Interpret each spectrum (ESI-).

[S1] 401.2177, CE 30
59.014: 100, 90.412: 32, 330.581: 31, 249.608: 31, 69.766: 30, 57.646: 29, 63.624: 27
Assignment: Ion formula C20H33O8-; adduct and structure open. A better scan would help confirm this. Much of the strong signal is not assigned to this ion. The spectrum may be mixed. RT = 109 s

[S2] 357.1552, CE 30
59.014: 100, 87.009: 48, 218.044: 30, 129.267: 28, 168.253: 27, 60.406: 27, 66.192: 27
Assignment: Tentative composition C17H25O8-. The spectrum may be mixed. RT = 108 s

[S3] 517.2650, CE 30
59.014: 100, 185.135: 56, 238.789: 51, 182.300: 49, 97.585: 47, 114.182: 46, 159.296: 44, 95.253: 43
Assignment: Tentative composition C25H41O11-. This ion alone may not settle the call. Much of the strong signal is not assigned to this ion. The spectrum may be mixed. RT = 111 s

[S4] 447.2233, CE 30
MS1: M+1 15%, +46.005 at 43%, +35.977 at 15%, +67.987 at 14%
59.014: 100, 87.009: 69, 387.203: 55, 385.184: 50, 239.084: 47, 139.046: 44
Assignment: Ion formula C21H35O10-; adduct and structure open. A better scan would help confirm this. RT = 109 s

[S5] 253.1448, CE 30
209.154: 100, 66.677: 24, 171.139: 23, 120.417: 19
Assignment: Ion formula C14H21O4-; adduct and structure open. A better scan would help confirm this. The spectrum may be mixed. RT = 111 s

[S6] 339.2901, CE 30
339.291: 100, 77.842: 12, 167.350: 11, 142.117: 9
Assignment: Tentative composition C21H39O3-. A better scan would help confirm this. The spectrum may be mixed. RT = 109 s

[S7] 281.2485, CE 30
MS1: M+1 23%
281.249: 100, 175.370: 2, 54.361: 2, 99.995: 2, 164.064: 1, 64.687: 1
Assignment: Tentative composition C18H33O2-. A better scan would help confirm this. RT = 110 s

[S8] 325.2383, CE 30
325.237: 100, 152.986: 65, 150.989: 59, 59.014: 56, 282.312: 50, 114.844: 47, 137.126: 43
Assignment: Tentative composition C19H33O4-. A better scan would help confirm this. The spectrum may be mixed. RT = 111 s

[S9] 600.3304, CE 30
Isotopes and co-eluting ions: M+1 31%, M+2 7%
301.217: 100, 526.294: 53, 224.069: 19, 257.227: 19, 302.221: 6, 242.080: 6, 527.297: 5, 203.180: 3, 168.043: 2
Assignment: Tentatively the lipid LPC 20:5 (C28H48NO7P, [M+CH3COO]-). RT = 110 s

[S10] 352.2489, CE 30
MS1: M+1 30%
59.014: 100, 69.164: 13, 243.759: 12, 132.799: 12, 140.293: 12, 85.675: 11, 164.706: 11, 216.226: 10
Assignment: Ion C20H34NO4-, likely [M-H]- of C20H35NO4; structure open. RT = 111 s

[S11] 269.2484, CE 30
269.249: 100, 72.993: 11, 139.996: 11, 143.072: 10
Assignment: Tentative composition C17H33O2-. A better scan would help confirm this. The spectrum may be mixed. RT = 110 s

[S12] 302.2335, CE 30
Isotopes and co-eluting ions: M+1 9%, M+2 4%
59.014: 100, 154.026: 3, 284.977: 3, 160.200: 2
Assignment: Tentative composition C16H32NO4-. RT = 112 s

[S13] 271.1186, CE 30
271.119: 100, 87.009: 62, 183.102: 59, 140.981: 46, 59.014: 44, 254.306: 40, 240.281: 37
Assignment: Ion formula C13H19O6-; adduct and structure open. A better scan would help confirm this. The spectrum may be mixed. RT = 110 s

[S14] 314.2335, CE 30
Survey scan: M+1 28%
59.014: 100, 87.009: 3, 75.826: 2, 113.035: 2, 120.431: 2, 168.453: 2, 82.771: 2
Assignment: Ion formula C17H32NO4-; adduct and structure open. A better scan would help confirm this. RT = 108 s

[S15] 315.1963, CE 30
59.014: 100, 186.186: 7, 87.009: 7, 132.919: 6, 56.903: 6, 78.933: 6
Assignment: Ion C20H27O3-, likely [M-H]- of C20H28O3; structure open. A better scan would help confirm this. The spectrum may be mixed. RT = 108 s

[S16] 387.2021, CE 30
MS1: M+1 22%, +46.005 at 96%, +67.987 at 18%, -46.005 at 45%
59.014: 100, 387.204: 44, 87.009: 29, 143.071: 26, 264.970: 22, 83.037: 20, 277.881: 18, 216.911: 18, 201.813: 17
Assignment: Ion formula C19H31O8-; adduct and structure open. A better scan would help confirm this. RT = 110 s

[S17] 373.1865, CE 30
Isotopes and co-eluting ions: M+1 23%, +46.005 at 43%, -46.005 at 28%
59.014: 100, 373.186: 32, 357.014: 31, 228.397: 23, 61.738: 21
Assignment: Ion formula C18H29O8-; adduct and structure open. A better scan would help confirm this. RT = 110 s

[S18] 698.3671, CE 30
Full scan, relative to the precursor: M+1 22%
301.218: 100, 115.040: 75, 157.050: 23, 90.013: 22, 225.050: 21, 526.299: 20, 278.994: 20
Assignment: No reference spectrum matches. No confident formula. RT = 111 s

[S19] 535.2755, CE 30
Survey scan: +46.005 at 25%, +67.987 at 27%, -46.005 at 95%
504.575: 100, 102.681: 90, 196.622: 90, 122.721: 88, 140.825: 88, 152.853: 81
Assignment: Tentative composition C25H43O12-. This ion alone may not settle the call. Much of the strong signal is not assigned to this ion. RT = 108 s

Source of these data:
Source: Caenorhabditis elegans
Instrument: Thermo Orbitrap ID-X Tribrid
Material: whole worms (day 1 adults)
Time: day 1 adult
Method: negative mode lipidomics, C18
Genotype: wild type
Medium: NGM plates with OP50, 51 mM NaCl
This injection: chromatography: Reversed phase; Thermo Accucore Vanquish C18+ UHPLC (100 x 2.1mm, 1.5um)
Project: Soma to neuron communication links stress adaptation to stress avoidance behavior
